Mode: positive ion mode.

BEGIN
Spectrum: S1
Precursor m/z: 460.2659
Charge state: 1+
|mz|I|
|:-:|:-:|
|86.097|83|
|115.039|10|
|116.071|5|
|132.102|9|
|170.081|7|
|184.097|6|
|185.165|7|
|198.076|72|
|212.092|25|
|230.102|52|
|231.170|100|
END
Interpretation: Small ions: 132.102 C6H14NO2+, 116.071 C5H10NO2+, 115.039 C5H7O3+, 86.097 C5H12N+. Possible markers: 86.097 (leucine or isoleucine immonium). Retention time: 159 s.

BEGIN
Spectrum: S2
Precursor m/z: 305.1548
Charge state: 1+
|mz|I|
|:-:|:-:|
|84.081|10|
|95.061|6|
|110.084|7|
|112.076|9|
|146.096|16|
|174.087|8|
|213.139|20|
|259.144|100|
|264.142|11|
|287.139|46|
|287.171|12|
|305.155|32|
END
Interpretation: Small ions: 174.087 C6H12N3O3+, 112.076 C6H10NO+, 95.061 C5H7N2+, 84.081 C5H10N+. Retention time: 148 s.

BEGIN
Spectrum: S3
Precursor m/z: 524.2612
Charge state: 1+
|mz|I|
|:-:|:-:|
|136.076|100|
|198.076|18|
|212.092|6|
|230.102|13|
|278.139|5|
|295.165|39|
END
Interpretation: Best ion formula, uncertain: C25H38N3O9+. Confidence 0.51. Retention time: 159 s.
Assigned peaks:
  295.165 = C15H23N2O4+
  278.139 = C15H20NO4+
  230.102 = C10H16NO5+
  212.092 = C10H14NO4+
  198.076 = C9H12NO4+
  136.076 = C8H10NO+

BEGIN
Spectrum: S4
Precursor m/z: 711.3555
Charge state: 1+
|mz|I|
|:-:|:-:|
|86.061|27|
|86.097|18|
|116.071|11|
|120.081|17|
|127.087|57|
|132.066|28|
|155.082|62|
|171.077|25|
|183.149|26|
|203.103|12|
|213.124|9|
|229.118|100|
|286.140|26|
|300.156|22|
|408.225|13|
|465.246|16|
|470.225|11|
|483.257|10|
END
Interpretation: Small ions: 171.077 C7H11N2O3+, 155.082 C7H11N2O2+, 132.066 C5H10NO3+, 127.087 C6H11N2O+, 120.081 C8H10N+, 116.071 C5H10NO2+, 86.097 C5H12N+, 86.061 C4H8NO+. Possible markers: 120.081 (phenylalanine immonium), 86.097 (leucine or isoleucine immonium). Retention time: 146 s.

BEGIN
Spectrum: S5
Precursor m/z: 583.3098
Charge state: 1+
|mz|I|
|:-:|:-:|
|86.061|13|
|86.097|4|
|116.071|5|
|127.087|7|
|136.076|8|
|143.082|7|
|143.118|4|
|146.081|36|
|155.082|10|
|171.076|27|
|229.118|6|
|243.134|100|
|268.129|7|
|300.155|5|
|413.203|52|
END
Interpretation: Tentative formulas, best first: C26H43N6O9+, score 0.14. Small ions: 171.076 C7H11N2O3+, 155.082 C7H11N2O2+, 146.081 C6H12NO3+, 143.082 C6H11N2O2+, 136.076 C8H10NO+, 127.087 C6H11N2O+, 86.061 C4H8NO+. Retention time: 156 s.

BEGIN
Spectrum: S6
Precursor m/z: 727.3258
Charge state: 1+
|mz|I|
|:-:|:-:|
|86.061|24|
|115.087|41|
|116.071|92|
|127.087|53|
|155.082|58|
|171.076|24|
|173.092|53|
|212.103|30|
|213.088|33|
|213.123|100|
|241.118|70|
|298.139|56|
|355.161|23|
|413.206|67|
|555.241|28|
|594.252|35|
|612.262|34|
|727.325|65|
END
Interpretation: Tentative formulas, best first: C29H51N4O17+, score 0.16. Small ions: 173.092 C7H13N2O3+, 171.076 C7H11N2O3+, 155.082 C7H11N2O2+, 127.087 C6H11N2O+, 116.071 C5H10NO2+, 115.087 C5H11N2O+, 86.061 C4H8NO+. Retention time: 149 s.

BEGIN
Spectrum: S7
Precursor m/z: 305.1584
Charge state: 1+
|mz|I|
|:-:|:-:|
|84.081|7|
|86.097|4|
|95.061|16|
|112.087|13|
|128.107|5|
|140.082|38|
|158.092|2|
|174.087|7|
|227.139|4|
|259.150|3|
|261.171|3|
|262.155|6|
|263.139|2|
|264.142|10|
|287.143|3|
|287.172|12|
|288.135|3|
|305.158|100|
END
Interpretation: Tentative formulas, best first: C13H22N4NaO3+, score 0.09. Small ions: 174.087 C6H12N3O3+, 158.092 C6H12N3O2+, 140.082 C6H10N3O+, 128.107 C7H14NO+, 112.087 C5H10N3+, 95.061 C5H7N2+, 86.097 C5H12N+, 84.081 C5H10N+. Possible markers: 84.081 (lysine or pipecolate immonium). Retention time: 143 s.

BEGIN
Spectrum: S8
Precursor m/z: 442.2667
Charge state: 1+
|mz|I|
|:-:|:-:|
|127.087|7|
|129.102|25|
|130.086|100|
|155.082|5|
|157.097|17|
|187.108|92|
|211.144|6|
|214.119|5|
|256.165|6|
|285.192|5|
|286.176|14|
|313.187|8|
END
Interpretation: Likely formula C20H35N5O6 ([M+H]+, ion C20H36N5O6+). Likely class: Polypeptides. A better scan would help confirm this. Confidence 0.87. Retention time: 150 s.
Assigned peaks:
  313.187 = C14H25N4O4+
  286.176 = C13H24N3O4+
  285.192 = C13H25N4O3+
  256.165 = C12H22N3O3+
  214.119 = C9H16N3O3+
  211.144 = C11H19N2O2+
  187.108 = C8H15N2O3+
  157.097 = C7H13N2O2+
  155.082 = C7H11N2O2+
  130.086 = C6H12NO2+
  129.102 = C6H13N2O+
  127.087 = C6H11N2O+

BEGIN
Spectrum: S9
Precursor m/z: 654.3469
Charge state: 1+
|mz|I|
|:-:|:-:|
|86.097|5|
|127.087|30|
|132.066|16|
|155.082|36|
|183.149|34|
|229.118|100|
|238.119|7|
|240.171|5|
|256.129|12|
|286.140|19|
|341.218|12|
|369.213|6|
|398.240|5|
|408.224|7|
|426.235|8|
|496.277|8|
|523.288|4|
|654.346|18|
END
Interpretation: Likely formula C29H47N7O10 ([M+H]+, ion C29H48N7O10+). Likely class: Polypeptides. Confidence 0.82. Retention time: 144 s.
Assigned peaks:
  654.346 = precursor
  523.288 = C24H39N6O7+
  496.277 = C23H38N5O7+
  286.140 = C12H20N3O5+
  256.129 = C11H18N3O4+
  240.171 = C12H22N3O2+
  238.119 = C11H16N3O3+
  229.118 = C10H17N2O4+
  183.149 = C10H19N2O+
  155.082 = C7H11N2O2+
  132.066 = C5H10NO3+
  127.087 = C6H11N2O+
  86.097 = C5H12N+

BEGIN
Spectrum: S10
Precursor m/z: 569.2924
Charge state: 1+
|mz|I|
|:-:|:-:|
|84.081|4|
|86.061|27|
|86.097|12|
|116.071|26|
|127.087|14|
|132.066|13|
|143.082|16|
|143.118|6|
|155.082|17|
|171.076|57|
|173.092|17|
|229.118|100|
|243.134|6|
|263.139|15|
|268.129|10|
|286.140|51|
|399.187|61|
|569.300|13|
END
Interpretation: Likely formula C25H40N6O9 ([M+H]+, ion C25H41N6O9+). Confidence 0.88. Retention time: 143 s.
Assigned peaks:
  569.300 = precursor
  399.187 = C17H27N4O7+
  286.140 = C12H20N3O5+
  268.129 = C12H18N3O4+
  263.139 = C14H19N2O3+
  243.134 = C11H19N2O4+
  229.118 = C10H17N2O4+
  173.092 = C7H13N2O3+
  171.076 = C7H11N2O3+
  155.082 = C7H11N2O2+
  143.118 = C7H15N2O+
  143.082 = C6H11N2O2+
  132.066 = C5H10NO3+
  127.087 = C6H11N2O+
  116.071 = C5H10NO2+
  86.097 = C5H12N+
  86.061 = C4H8NO+
  84.081 = C5H10N+
Chance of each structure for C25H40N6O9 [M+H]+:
  CC(C)CC(NC(=O)CN)C(=O)N1CC(O)CC1C(=O)NCC(=O)N1CCCC1C(=O)N1CC(O)CC1C(=O)O (in silico) 0.08
  CCC(C)C(NC(=O)CN)C(=O)N1CC(O)CC1C(=O)NCC(=O)N1CCCC1C(=O)N1CC(O)CC1C(=O)O (in silico) 0.03
  other 0.89

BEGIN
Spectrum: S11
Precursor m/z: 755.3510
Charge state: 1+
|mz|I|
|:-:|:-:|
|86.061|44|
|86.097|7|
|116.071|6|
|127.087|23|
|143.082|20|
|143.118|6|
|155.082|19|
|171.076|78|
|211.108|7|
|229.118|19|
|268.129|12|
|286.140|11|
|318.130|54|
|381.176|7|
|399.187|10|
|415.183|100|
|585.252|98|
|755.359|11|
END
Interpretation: Small ions: 171.076 C7H11N2O3+, 155.082 C7H11N2O2+, 143.118 C7H15N2O+, 143.082 C6H11N2O2+, 127.087 C6H11N2O+, 116.071 C5H10NO2+, 86.097 C5H12N+, 86.061 C4H8NO+. Retention time: 146 s.

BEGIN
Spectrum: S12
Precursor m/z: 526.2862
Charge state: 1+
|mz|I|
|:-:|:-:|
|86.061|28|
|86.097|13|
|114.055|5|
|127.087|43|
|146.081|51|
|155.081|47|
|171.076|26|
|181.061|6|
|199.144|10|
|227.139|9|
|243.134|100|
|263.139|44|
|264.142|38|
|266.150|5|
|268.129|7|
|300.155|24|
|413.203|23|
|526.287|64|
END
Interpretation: Small ions: 171.076 C7H11N2O3+, 155.081 C7H11N2O2+, 146.081 C6H12NO3+, 127.087 C6H11N2O+, 86.097 C5H12N+, 86.061 C4H8NO+. Retention time: 144 s.

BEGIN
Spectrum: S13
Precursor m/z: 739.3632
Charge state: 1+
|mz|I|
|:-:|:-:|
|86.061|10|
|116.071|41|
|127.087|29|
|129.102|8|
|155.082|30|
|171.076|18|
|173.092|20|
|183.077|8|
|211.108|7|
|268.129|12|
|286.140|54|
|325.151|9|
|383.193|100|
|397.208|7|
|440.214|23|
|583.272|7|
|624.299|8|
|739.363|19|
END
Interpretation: Likely formula C32H50N8O12 ([M+H]+, ion C32H51N8O12+). Confidence 0.80. Retention time: 149 s.
Assigned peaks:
  739.363 = precursor
  583.272 = C25H39N6O10+
  286.140 = C12H20N3O5+
  268.129 = C12H18N3O4+
  211.108 = C10H15N2O3+
  183.077 = C8H11N2O3+
  173.092 = C7H13N2O3+
  171.076 = C7H11N2O3+
  155.082 = C7H11N2O2+
  129.102 = C6H13N2O+
  127.087 = C6H11N2O+
  116.071 = C5H10NO2+
  86.061 = C4H8NO+

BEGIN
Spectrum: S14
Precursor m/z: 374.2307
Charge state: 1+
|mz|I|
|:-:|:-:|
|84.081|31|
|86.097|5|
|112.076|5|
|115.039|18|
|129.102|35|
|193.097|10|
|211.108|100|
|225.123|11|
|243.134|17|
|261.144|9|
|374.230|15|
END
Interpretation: Best ion formula, uncertain: C17H32N3O6+. Confidence 0.59. Retention time: 155 s.
Assigned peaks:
  374.230 = precursor
  261.144 = C11H21N2O5+
  243.134 = C11H19N2O4+
  225.123 = C11H17N2O3+
  211.108 = C10H15N2O3+
  193.097 = C10H13N2O2+
  129.102 = C6H13N2O+
  115.039 = C5H7O3+
  112.076 = C6H10NO+
  86.097 = C5H12N+
  84.081 = C5H10N+

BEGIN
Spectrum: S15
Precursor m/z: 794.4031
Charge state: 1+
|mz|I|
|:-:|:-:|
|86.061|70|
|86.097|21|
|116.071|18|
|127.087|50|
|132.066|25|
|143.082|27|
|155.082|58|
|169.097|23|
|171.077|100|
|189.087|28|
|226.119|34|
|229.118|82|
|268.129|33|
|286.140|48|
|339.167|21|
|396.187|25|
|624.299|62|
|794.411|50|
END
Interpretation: Best ion formula, uncertain: C35H56N9O12+. Confidence 0.51. Retention time: 153 s.
Assigned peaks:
  794.411 = precursor
  286.140 = C12H20N3O5+
  268.129 = C12H18N3O4+
  229.118 = C10H17N2O4+
  226.119 = C10H16N3O3+
  189.087 = C7H13N2O4+
  171.077 = C7H11N2O3+
  169.097 = C8H13N2O2+
  155.082 = C7H11N2O2+
  143.082 = C6H11N2O2+
  132.066 = C5H10NO3+
  127.087 = C6H11N2O+
  116.071 = C5H10NO2+
  86.097 = C5H12N+
  86.061 = C4H8NO+

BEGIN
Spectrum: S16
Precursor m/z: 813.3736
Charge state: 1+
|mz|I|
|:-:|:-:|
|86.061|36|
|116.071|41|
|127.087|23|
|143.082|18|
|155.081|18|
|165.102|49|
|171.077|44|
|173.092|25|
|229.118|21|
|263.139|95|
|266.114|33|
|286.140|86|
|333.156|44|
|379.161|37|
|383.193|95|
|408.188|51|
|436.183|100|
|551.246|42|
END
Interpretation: Likely formula C38H52N8O12 ([M+H]+, ion C38H53N8O12+). Confidence 0.80. Retention time: 148 s.
Assigned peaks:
  286.140 = C12H20N3O5+
  266.114 = C12H16N3O4+
  263.139 = C14H19N2O3+
  229.118 = C10H17N2O4+
  173.092 = C7H13N2O3+
  171.077 = C7H11N2O3+
  165.102 = C9H13N2O+
  155.081 = C7H11N2O2+
  143.082 = C6H11N2O2+
  127.087 = C6H11N2O+
  116.071 = C5H10NO2+
  86.061 = C4H8NO+

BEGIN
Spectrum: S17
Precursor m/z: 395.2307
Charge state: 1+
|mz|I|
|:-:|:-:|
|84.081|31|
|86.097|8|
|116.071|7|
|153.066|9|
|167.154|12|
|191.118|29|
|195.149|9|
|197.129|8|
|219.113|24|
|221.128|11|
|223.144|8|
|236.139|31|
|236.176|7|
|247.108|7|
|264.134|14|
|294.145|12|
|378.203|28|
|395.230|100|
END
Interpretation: Best ion formula, uncertain: C19H31N4O5+. Confidence 0.77. Retention time: 155 s.
Assigned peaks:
  395.230 = precursor
  378.203 = C19H28N3O5+ (NH3 lost)
  294.145 = C14H20N3O4+
  264.134 = C13H18N3O3+
  247.108 = C13H15N2O3+
  236.176 = C13H22N3O+
  236.139 = C12H18N3O2+
  223.144 = C12H19N2O2+
  221.128 = C12H17N2O2+
  219.113 = C12H15N2O2+
  197.129 = C10H17N2O2+
  195.149 = C11H19N2O+
  191.118 = C11H15N2O+
  167.154 = C10H19N2+
  153.066 = C7H9N2O2+
  116.071 = C5H10NO2+
  86.097 = C5H12N+
  84.081 = C5H10N+

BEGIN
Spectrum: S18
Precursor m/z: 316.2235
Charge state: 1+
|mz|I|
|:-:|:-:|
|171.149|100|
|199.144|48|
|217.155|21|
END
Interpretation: [M+H]+ of C15H29N3O4; a weak lead is CC(C)C(N)C(=O)NC(C(=O)NC(C(=O)O)C(C)C)C(C)C or something close to it. Confidence 0.51. Retention time: 150 s.
Assigned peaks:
  217.155 = C10H21N2O3+ (C5H9NO lost)
  199.144 = C10H19N2O2+
  171.149 = C9H19N2O+
Chance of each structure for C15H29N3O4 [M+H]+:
  CC(C)C(N)C(=O)NC(C(=O)NC(C(=O)O)C(C)C)C(C)C 0.44
  other 0.56

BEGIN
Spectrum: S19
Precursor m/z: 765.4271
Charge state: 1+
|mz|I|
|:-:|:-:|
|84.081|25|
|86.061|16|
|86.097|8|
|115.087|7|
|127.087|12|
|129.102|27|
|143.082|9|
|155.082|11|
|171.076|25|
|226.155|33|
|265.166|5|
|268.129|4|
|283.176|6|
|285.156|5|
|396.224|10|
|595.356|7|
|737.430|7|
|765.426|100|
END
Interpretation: Likely formula C34H56N10O10 ([M+H]+, ion C34H57N10O10+). Confidence 0.81. Retention time: 153 s.
Assigned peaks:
  765.426 = precursor
  737.430 = C33H57N10O9+ (CO lost)
  595.356 = C27H47N8O7+
  268.129 = C12H18N3O4+
  226.155 = C11H20N3O2+
  171.076 = C7H11N2O3+
  155.082 = C7H11N2O2+
  143.082 = C6H11N2O2+
  129.102 = C6H13N2O+
  127.087 = C6H11N2O+
  115.087 = C5H11N2O+
  86.097 = C5H12N+
  86.061 = C4H8NO+
  84.081 = C5H10N+

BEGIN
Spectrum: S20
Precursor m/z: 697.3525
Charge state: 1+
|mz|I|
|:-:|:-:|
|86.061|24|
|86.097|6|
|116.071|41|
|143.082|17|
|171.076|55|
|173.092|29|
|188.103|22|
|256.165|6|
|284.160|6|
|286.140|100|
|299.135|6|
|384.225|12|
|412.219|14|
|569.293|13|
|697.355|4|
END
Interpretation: [M+H]+ of C30H48N8O11; a weak lead is CC(C)CC(NC(=O)CNC(=O)C1CC(O)CN1C(=O)C(C)NC(=O)CN)C(=O)N1CC(O)CC1C(=O)NCC(=O)N1CCCC1C(=O)O or something close to it. Confidence 0.51. Retention time: 151 s.
Assigned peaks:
  697.355 = precursor
  569.293 = C25H41N6O9+
  384.225 = C17H30N5O5+
  286.140 = C12H20N3O5+
  284.160 = C13H22N3O4+
  256.165 = C12H22N3O3+
  188.103 = C7H14N3O3+
  173.092 = C7H13N2O3+
  171.076 = C7H11N2O3+
  143.082 = C6H11N2O2+
  116.071 = C5H10NO2+
  86.097 = C5H12N+
  86.061 = C4H8NO+
Chance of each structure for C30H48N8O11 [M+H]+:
  CC(C)CC(NC(=O)CNC(=O)C1CC(O)CN1C(=O)C(C)NC(=O)CN)C(=O)N1CC(O)CC1C(=O)NCC(=O)N1CCCC1C(=O)O 0.11
  other 0.89

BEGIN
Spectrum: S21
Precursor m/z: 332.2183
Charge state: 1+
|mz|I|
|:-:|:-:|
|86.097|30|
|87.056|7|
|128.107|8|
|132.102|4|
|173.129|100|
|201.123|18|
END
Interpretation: [M+H]+ of C15H29N3O5; a weak lead is Ser-Ile-Leu, CCC(C)C(NC(=O)C(N)CO)C(=O)NC(CC(C)C)C(=O)O or something close to it. Likely class: Carboxylic acids and derivatives. Confidence 0.51. Retention time: 156 s.
Assigned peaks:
  201.123 = C9H17N2O3+
  173.129 = C8H17N2O2+
  132.102 = C6H14NO2+
  128.107 = C7H14NO+
  87.056 = C3H7N2O+
  86.097 = C5H12N+
Chance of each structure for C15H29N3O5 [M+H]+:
  Ser-Ile-Ile, CCC(C)C(NC(=O)C(NC(=O)C(N)CO)C(C)CC)C(=O)O 0.16
  Ser-Ile-Leu, CCC(C)C(NC(=O)C(N)CO)C(=O)NC(CC(C)C)C(=O)O 0.10
  Ser-Leu-Leu, CC(C)CC(NC(=O)C(CC(C)C)NC(=O)C(N)CO)C(=O)O 0.04
  Ser-Leu-Ile, CCC(C)C(NC(=O)C(CC(C)C)NC(=O)C(N)CO)C(=O)O 0.04
  other 0.66

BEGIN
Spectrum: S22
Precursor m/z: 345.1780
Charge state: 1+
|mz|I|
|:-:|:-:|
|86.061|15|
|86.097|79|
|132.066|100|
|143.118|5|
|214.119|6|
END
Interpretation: Best ion formula, uncertain: C17H26N2NaO4+. This ion alone may not settle the call. Confidence 0.50. Retention time: 151 s.
Assigned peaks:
  143.118 = C7H15N2O+
  132.066 = C5H10NO3+
  86.097 = C5H12N+
  86.061 = C4H8NO+

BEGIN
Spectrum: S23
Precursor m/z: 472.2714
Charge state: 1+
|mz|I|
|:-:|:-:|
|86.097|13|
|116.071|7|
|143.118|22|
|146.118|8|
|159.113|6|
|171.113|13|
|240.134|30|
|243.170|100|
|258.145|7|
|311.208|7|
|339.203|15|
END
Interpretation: Small ions: 159.113 C7H15N2O2+, 146.118 C7H16NO2+, 143.118 C7H15N2O+, 116.071 C5H10NO2+, 86.097 C5H12N+. Retention time: 158 s.

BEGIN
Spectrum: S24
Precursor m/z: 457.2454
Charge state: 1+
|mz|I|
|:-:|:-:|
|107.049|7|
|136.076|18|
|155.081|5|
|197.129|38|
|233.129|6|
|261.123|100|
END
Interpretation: [M+H]+ of C24H32N4O5; a weak lead is Mabetailiamide, CC(C)C1NC(=O)C2CCCN2C(=O)C(Cc2ccc(O)cc2)NC(=O)C2CCCN2C1=O or something close to it. Likely class: Carboxylic acids and derivatives. Confidence 0.59. Retention time: 149 s.
Assigned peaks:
  261.123 = C14H17N2O3+
  233.129 = C13H17N2O2+
  197.129 = C10H17N2O2+
  155.081 = C7H11N2O2+
  136.076 = C8H10NO+
  107.049 = C7H7O+
Chance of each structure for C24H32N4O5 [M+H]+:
  Mabetailiamide, CC(C)C1NC(=O)C2CCCN2C(=O)C(Cc2ccc(O)cc2)NC(=O)C2CCCN2C1=O 0.59
  other 0.41

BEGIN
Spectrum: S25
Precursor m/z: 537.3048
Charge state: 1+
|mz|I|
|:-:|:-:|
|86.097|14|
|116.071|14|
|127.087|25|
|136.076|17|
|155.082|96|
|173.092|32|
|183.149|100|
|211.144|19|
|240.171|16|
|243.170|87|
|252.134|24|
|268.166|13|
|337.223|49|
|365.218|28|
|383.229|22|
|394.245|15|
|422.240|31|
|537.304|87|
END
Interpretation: [M+H]+ of C25H40N6O7; a weak lead is CCC(C)C(NC(=O)C1CCCN1C(=O)CNC(=O)C1CCCN1)C(=O)NCC(=O)N1CCCC1C(=O)O or something close to it. Likely class: Polypeptides. Confidence 0.52. Retention time: 158 s.
Assigned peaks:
  537.304 = precursor
  422.240 = C20H32N5O5+
  394.245 = C19H32N5O4+
  383.229 = C18H31N4O5+
  365.218 = C18H29N4O4+
  268.166 = C13H22N3O3+
  252.134 = C12H18N3O3+
  243.170 = C12H23N2O3+
  240.171 = C12H22N3O2+
  211.144 = C11H19N2O2+
  183.149 = C10H19N2O+
  173.092 = C7H13N2O3+
  155.082 = C7H11N2O2+
  136.076 = C8H10NO+
  127.087 = C6H11N2O+
  116.071 = C5H10NO2+
  86.097 = C5H12N+
Chance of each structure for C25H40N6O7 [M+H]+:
  CCC(C)C(NC(=O)C1CCCN1C(=O)CNC(=O)C1CCCN1)C(=O)NCC(=O)N1CCCC1C(=O)O 0.29
  CC(C)CC(NC(=O)C1CCCN1C(=O)CNC(=O)C1CCCN1)C(=O)NCC(=O)N1CCCC1C(=O)O (in silico) 0.07
  other 0.64

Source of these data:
Organism or sample type: Alteromonas
Instrument: Q Exactive
Sample metadata: genotype: wild type; medium: iron-supplemented medium; method: native ESI with post-column iron addition; extract: PPL SPE, acidified to pH 2
Title: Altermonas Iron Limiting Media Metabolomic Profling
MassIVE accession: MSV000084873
